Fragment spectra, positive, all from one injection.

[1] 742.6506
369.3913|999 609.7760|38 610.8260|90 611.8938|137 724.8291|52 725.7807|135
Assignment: Tentative composition C51H84NO2+. A better scan would help confirm this. Some main peaks are unassigned, so the spectrum may be mixed. It comes off at 72.5 min.

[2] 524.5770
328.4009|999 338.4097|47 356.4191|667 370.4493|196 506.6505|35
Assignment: Composition C35H74NO+; not identified further. A better scan would help confirm this. Some main peaks are unassigned, so the spectrum may be mixed. It comes off at 72.6 min.

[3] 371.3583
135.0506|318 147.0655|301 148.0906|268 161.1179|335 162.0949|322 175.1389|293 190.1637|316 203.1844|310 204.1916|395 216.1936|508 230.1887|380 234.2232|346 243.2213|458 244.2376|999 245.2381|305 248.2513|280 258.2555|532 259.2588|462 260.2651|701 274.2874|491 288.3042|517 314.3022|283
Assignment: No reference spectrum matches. No formula scored well. Fragments with one fitting formula: 161.1179 C8H17O3+, 147.0655 C6H11O4+. It comes off at 72.6 min.

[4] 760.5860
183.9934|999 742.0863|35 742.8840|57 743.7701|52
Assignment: Composition C42H83NO8P+; not identified further. A better scan would help confirm this. It comes off at 72.6 min.

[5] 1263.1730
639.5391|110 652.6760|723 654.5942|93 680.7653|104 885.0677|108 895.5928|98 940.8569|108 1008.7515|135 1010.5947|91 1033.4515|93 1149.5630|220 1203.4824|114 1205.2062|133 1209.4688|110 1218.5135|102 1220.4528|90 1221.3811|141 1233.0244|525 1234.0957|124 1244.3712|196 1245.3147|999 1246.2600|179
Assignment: Tentative composition C86H152NO4+. This ion alone may not settle the call. It comes off at 72.7 min.

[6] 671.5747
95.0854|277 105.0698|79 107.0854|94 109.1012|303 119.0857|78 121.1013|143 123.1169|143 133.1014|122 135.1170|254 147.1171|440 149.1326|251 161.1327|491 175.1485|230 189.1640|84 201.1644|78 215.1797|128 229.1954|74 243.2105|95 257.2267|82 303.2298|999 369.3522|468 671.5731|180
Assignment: A weak lead: CE 18:2, C45H76O2, [M+Na]+. It comes off at 72.7 min.

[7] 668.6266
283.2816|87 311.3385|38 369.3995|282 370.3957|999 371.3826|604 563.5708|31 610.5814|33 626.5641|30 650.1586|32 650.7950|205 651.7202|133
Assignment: Tentative composition C45H80NO2+. The selected precursor is its M+2 isotope peak. It comes off at 72.7 min.

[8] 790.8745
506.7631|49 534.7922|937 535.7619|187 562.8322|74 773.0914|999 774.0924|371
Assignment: Tentative composition C54H112NO+. A better scan would help confirm this. It comes off at 73.0 min.

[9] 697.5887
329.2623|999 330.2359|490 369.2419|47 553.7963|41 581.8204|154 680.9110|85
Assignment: Composition C47H78NaO2+; not identified further. A better scan would help confirm this. Some main peaks are unassigned, so the spectrum may be mixed. It comes off at 73.0 min.

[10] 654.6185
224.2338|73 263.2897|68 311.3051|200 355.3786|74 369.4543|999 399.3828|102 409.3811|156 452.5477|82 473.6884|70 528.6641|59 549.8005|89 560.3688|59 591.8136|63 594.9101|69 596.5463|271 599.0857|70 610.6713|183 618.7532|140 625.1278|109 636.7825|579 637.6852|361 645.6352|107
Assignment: Tentative composition C44H80NO2+. A better scan would help confirm this. It comes off at 73.1 min.

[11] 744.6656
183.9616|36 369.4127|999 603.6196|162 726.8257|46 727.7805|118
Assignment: Tentative composition C51H86NO2+. It comes off at 73.1 min.

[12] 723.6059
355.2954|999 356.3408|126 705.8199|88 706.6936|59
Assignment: Tentative composition C49H80NaO2+. A better scan would help confirm this. It comes off at 73.1 min.

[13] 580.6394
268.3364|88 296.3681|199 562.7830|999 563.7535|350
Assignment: Composition C39H82NO+; not identified further. A better scan would help confirm this. It comes off at 73.2 min.

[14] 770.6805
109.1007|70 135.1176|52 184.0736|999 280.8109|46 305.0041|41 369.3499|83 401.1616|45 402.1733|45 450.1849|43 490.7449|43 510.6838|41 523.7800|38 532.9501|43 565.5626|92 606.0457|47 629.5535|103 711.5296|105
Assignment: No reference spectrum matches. No formula scored well. Fragments with one fitting formula: 135.1176 C10H15+, 109.1007 C8H13+. It comes off at 73.2 min.

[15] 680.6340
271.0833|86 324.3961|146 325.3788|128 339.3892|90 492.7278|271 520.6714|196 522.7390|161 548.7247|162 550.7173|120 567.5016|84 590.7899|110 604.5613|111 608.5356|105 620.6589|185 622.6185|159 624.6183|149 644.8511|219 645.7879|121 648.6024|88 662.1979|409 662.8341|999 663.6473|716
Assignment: Likely inorganic or metal-containing ion. It comes off at 73.2 min.

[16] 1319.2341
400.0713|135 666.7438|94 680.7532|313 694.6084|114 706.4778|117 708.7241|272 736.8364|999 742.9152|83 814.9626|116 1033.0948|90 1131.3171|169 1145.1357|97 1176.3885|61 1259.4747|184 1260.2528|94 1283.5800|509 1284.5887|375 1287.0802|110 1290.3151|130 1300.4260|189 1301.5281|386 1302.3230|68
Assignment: Tentative composition C90H160NO4+. This ion alone may not settle the call. Some main peaks are unassigned, so the spectrum may be mixed. It comes off at 73.3 min.

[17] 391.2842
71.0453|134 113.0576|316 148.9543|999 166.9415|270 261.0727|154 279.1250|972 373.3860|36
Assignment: Tentative composition C24H39O4+. A better scan would help confirm this. Some main peaks are unassigned, so the spectrum may be mixed. It comes off at 73.3 min.

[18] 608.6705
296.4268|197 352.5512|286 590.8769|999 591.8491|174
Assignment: Tentative composition C41H86NO+. A better scan would help confirm this. It comes off at 73.4 min.

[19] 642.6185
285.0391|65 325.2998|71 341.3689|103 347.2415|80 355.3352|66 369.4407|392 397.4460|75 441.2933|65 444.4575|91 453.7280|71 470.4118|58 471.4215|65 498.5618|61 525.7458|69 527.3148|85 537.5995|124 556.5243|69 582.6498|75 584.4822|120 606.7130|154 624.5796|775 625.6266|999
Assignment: Tentative composition C43H80NO2+. It comes off at 73.4 min.

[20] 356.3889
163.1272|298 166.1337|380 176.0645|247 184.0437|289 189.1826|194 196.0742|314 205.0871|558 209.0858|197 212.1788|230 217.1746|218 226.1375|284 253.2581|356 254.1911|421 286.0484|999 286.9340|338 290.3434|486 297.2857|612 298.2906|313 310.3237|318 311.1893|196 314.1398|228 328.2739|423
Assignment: Tentative composition C23H50NO+. A better scan would help confirm this. It comes off at 73.4 min.

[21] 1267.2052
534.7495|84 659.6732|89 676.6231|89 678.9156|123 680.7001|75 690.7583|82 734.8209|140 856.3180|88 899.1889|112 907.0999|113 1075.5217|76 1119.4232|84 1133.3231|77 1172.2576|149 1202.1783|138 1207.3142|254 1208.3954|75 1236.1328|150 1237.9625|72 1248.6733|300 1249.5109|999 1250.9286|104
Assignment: Tentative composition C86H156NO4+. This ion alone may not settle the call. Some main peaks are unassigned, so the spectrum may be mixed. It comes off at 73.5 min.

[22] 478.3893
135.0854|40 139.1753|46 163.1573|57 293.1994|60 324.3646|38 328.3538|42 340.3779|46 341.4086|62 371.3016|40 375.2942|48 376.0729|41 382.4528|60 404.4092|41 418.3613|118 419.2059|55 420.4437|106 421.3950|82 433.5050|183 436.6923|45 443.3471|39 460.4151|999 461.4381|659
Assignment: Tentative composition C29H52NO4+. A better scan would help confirm this. Some main peaks are unassigned, so the spectrum may be mixed. It comes off at 73.6 min.

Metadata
Species: Homo sapiens
Instrument: LTQ Orbitrap Velos
Time: 36 h
Treatment: mock infection (no virus)
Method: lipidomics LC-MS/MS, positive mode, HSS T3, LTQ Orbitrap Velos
Material: primary lung fibroblasts
Data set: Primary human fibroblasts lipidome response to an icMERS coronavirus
